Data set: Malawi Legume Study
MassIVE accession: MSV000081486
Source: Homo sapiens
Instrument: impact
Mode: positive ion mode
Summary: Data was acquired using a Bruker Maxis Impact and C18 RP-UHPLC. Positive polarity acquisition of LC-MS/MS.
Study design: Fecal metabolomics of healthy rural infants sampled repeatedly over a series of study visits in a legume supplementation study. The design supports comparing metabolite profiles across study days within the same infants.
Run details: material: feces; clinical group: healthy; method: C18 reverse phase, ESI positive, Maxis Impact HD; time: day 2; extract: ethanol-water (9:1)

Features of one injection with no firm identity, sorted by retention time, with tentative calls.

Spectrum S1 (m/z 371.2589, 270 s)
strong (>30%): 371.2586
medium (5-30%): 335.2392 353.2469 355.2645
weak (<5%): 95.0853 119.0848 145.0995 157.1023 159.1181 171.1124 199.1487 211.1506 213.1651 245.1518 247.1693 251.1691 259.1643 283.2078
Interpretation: The ion is C24H35O3+. This scan alone may not settle the call.

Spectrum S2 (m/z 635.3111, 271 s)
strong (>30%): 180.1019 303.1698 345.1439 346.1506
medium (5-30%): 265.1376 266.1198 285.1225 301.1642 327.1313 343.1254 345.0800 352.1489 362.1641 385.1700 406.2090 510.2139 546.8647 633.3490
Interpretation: Likely formula C34H42N4O8 ([M+H]+, ion C34H43N4O8+). This scan alone may not settle the call.
Annotated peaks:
180.1019 = C10H14NO2+
265.1376 = C10H21N2O6+
285.1225 = C16H17N2O3+
303.1698 = C17H23N2O3+
343.1254 = C13H19N4O7+
345.1439 = C18H21N2O5+
346.1506 = C15H24NO8+
352.1489 = C16H22N3O6+
385.1700 = C16H25N4O7+
510.2139 = C28H32NO8+

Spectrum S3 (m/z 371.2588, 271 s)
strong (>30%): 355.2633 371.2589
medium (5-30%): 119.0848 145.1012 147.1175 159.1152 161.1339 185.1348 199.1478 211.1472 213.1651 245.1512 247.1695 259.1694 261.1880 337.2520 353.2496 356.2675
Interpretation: The ion is C24H35O3+. May be an in-source fragment.

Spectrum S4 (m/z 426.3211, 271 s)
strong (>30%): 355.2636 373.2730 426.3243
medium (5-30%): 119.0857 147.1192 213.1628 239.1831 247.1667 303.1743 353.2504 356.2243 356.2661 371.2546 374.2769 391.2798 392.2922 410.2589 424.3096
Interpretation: Likely cholic acid, CC(CCC(=O)O)C1CCC2C3C(O)CC4CC(O)CCC4(C)C3CC(O)C12C or a close isomer (C24H40O5, [M+NH4]+).
Annotated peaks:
119.0857 = C9H11+
213.1628 = C16H21+
355.2636 = C24H35O2+ (loss of H9NO3)
373.2730 = C24H37O3+ (loss of 2 H2O + NH3)
426.3243 = precursor
Candidates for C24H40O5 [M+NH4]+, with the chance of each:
0.11 cholic acid, CC(CCC(=O)O)C1CCC2C3C(O)CC4CC(O)CCC4(C)C3CC(O)C12C
0.10 avicholic acid, CC(CCC(=O)O)C1C(O)CC2C3C(O)CC4CC(O)CCC4(C)C3CCC21C
0.10 1,3,12-Trihydroxycholan-24-oic acid, CC(CCC(=O)O)C1CCC2C3CCC4CC(O)CC(O)C4(C)C3CC(O)C12C
0.08 CC(CCC(=O)O)C1CCC2C3C(O)CC4CC(O)CCC4(C)C3C(O)CC12C
0.06 3a,4b,12a-Trihydroxy-5b-cholanoic acid, CC(CCC(=O)O)C1CCC2C3CCC4C(O)C(O)CCC4(C)C3CC(O)C12C
0.55 not listed

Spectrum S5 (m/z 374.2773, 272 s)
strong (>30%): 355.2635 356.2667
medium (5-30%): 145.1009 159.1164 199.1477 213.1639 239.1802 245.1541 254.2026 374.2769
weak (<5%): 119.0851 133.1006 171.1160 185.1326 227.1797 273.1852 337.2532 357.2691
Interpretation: By mass alone: 159.1164 C12H15+, 145.1009 C11H13+.

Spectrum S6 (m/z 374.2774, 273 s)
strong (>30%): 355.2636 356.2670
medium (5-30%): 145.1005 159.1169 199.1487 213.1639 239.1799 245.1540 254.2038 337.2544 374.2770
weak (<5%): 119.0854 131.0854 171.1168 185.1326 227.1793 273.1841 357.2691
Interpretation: By mass alone: 159.1169 C12H15+, 145.1005 C11H13+.

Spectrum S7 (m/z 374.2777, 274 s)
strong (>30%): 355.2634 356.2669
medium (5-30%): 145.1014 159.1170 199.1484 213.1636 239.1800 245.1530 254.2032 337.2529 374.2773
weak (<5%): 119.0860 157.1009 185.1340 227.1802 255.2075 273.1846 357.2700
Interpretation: By mass alone: 159.1170 C12H15+, 145.1014 C11H13+.

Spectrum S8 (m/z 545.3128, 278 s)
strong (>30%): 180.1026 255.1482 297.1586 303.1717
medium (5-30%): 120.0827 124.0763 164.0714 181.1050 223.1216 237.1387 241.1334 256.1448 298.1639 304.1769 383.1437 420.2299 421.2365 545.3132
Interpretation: Ion formula probably C32H41N4O4+.
Annotated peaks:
124.0763 = C7H10NO+
164.0714 = C9H10NO2+
180.1026 = C10H14NO2+
223.1216 = C15H15N2+
237.1387 = C16H17N2+
241.1334 = C15H17N2O+
255.1482 = C16H19N2O+
256.1448 = C15H18N3O+
297.1586 = C18H21N2O2+
303.1717 = C17H23N2O3+
421.2365 = C27H33O4+
545.3132 = precursor

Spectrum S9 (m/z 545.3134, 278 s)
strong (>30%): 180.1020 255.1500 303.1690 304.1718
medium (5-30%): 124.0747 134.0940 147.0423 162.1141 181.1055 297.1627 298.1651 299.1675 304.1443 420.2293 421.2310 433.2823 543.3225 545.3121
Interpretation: Ion formula probably C32H41N4O4+. This scan alone may not settle the call.
Annotated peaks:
124.0747 = C7H10NO+
147.0423 = C7H5N3O+•
162.1141 = C10H14N2+•
180.1020 = C10H14NO2+
255.1500 = C16H19N2O+
297.1627 = C23H21+
298.1651 = C13H22N4O4+•
303.1690 = C17H23N2O3+
304.1443 = C19H18N3O+
545.3121 = precursor

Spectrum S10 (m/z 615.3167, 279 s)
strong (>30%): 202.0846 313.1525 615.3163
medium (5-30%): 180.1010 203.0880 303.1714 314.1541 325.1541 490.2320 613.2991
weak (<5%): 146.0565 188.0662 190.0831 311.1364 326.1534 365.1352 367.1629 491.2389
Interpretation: [M+Na]+ of C33H44N4O6; best candidate, uncertain: Urobilinogen, CCC1=C(C)C(Cc2[nH]c(Cc3[nH]c(CC4NC(=O)C(C)=C4CC)c(C)c3CCC(=O)O)c(CCC(=O)O)c2C)NC1=O. Class: Tetrapyrroles and derivatives.
Annotated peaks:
180.1010 = C10H14NO2+
188.0662 = C6H10N3O4+
491.2389 = C28H36NaO6+
615.3163 = precursor
Candidates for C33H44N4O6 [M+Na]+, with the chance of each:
0.54 Urobilinogen, CCC1=C(C)C(Cc2[nH]c(Cc3[nH]c(CC4NC(=O)C(C)=C4CC)c(C)c3CCC(=O)O)c(CCC(=O)O)c2C)NC1=O
0.16 CCC1=C(C)C(Cc2[nH]c(Cc3[nH]c(CC4NC(=O)C(CC)=C4C)c(C)c3CCC(=O)O)c(CCC(=O)O)c2C)NC1=O
0.30 not listed

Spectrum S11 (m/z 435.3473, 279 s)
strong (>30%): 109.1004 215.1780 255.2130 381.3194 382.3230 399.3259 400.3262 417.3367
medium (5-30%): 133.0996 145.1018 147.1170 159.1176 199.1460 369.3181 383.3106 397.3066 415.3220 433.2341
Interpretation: The ion is C27H47O4+.

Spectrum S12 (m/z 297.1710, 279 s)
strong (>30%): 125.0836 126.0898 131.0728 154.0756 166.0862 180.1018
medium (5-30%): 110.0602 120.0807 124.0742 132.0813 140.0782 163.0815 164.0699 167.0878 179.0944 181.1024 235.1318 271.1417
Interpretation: By mass alone: 132.0813 C9H10N+, 120.0807 C8H10N+.

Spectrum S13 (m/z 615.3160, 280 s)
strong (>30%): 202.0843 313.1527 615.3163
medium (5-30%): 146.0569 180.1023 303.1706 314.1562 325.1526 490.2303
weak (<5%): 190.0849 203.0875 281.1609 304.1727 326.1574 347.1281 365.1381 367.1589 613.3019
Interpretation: [M+Na]+ of C33H44N4O6; best candidate, uncertain: Urobilinogen, CCC1=C(C)C(Cc2[nH]c(Cc3[nH]c(CC4NC(=O)C(C)=C4CC)c(C)c3CCC(=O)O)c(CCC(=O)O)c2C)NC1=O.
Annotated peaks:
180.1023 = C10H14NO2+
202.0843 = C10H13NNaO2+
347.1281 = C22H19O4+
615.3163 = precursor
Candidates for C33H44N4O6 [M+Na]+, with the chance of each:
0.67 Urobilinogen, CCC1=C(C)C(Cc2[nH]c(Cc3[nH]c(CC4NC(=O)C(C)=C4CC)c(C)c3CCC(=O)O)c(CCC(=O)O)c2C)NC1=O
0.09 CCC1=C(C)C(Cc2[nH]c(Cc3[nH]c(CC4NC(=O)C(CC)=C4C)c(C)c3CCC(=O)O)c(CCC(=O)O)c2C)NC1=O
0.24 not listed

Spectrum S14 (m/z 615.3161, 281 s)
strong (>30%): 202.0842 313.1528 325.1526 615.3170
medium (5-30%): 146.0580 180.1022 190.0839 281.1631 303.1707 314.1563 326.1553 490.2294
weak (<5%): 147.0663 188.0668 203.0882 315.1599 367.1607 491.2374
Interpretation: [M+Na]+ of C33H44N4O6, probably Urobilinogen, CCC1=C(C)C(Cc2[nH]c(Cc3[nH]c(CC4NC(=O)C(C)=C4CC)c(C)c3CCC(=O)O)c(CCC(=O)O)c2C)NC1=O. Class: Tetrapyrroles and derivatives.
Annotated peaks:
146.0580 = C7H9NNaO+
180.1022 = C10H14NO2+
190.0839 = C9H13NNaO2+
202.0842 = C10H13NNaO2+
490.2294 = C26H33N3NaO5+
615.3170 = precursor
Candidates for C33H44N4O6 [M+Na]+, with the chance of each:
0.72 Urobilinogen, CCC1=C(C)C(Cc2[nH]c(Cc3[nH]c(CC4NC(=O)C(C)=C4CC)c(C)c3CCC(=O)O)c(CCC(=O)O)c2C)NC1=O
0.08 CCC1=C(C)C(Cc2[nH]c(Cc3[nH]c(CC4NC(=O)C(CC)=C4C)c(C)c3CCC(=O)O)c(CCC(=O)O)c2C)NC1=O
0.20 not listed

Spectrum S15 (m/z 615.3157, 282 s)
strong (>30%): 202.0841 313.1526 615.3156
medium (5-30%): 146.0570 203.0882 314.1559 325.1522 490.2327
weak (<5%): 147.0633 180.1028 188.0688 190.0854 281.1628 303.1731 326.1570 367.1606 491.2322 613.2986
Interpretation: [M+Na]+ of C33H44N4O6, probably Urobilinogen, CCC1=C(C)C(Cc2[nH]c(Cc3[nH]c(CC4NC(=O)C(C)=C4CC)c(C)c3CCC(=O)O)c(CCC(=O)O)c2C)NC1=O.
Annotated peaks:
146.0570 = C7H9NNaO+
180.1028 = C10H14NO2+
188.0688 = C9H11NNaO2+
190.0854 = C11H12NO2+
202.0841 = C10H13NNaO2+
615.3156 = precursor
Candidates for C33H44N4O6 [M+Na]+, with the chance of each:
0.72 Urobilinogen, CCC1=C(C)C(Cc2[nH]c(Cc3[nH]c(CC4NC(=O)C(C)=C4CC)c(C)c3CCC(=O)O)c(CCC(=O)O)c2C)NC1=O
0.08 CCC1=C(C)C(Cc2[nH]c(Cc3[nH]c(CC4NC(=O)C(CC)=C4C)c(C)c3CCC(=O)O)c(CCC(=O)O)c2C)NC1=O
0.20 not listed

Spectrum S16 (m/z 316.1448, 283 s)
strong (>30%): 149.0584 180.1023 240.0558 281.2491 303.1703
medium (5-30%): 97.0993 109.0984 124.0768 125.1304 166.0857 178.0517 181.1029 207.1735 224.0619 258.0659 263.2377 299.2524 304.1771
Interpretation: Unknown.

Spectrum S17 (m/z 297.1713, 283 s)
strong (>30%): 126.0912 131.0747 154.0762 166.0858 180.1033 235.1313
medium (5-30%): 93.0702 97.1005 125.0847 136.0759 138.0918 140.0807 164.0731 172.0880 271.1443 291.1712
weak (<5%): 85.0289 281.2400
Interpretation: By mass alone: 138.0918 C8H12NO+, 136.0759 C8H10NO+, 97.1005 C7H13+, 93.0702 C7H9+.

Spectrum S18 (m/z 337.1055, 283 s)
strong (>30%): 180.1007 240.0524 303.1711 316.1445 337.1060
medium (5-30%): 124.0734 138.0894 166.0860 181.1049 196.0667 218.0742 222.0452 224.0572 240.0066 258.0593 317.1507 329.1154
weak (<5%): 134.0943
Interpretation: The ion is C18H18NaO5+. Another ion of the same compound would help confirm this.

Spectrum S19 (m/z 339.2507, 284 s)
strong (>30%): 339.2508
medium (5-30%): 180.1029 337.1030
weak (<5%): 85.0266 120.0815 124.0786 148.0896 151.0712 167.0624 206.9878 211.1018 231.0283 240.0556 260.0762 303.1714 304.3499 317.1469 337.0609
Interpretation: Ion formula probably C18H36NaO4+. This scan alone may not settle the call.

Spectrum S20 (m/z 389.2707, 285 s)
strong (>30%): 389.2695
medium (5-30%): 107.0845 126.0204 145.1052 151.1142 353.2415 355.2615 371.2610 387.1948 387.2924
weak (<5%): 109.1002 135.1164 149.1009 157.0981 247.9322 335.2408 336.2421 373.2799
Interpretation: The ion is C24H37O4+. This scan alone may not settle the call.

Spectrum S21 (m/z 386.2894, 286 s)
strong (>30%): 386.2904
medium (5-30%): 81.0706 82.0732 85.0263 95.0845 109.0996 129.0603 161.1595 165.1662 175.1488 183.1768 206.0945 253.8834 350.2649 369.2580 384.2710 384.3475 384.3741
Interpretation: Ion formula probably C21H40NO5+. This scan alone may not settle the call.

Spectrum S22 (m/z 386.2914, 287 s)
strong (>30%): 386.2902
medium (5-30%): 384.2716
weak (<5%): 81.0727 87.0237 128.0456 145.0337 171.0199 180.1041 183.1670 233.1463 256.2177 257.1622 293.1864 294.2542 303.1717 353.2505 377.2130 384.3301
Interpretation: Ion formula probably C21H40NO5+. This scan alone may not settle the call.

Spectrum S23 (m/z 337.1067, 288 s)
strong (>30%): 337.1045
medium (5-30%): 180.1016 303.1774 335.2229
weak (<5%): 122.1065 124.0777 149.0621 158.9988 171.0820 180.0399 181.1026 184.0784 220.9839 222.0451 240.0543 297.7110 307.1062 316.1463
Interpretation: Ion formula probably C18H18NaO5+. Another ion of the same compound would help confirm this.

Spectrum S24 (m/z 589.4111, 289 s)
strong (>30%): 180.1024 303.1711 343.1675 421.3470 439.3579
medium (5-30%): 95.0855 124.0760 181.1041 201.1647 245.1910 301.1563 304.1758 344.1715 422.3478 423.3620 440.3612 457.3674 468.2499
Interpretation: The ion is C35H57O7+. This scan alone may not settle the call. Some main peaks are unassigned, so the spectrum may be mixed.

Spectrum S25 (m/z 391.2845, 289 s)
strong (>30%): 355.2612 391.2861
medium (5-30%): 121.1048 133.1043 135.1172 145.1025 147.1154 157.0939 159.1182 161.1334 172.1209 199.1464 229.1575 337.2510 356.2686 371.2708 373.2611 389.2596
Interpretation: Neutral losses: 3 H2O to 337.2510. By mass alone: 161.1334 C12H17+, 135.1172 C10H15+.
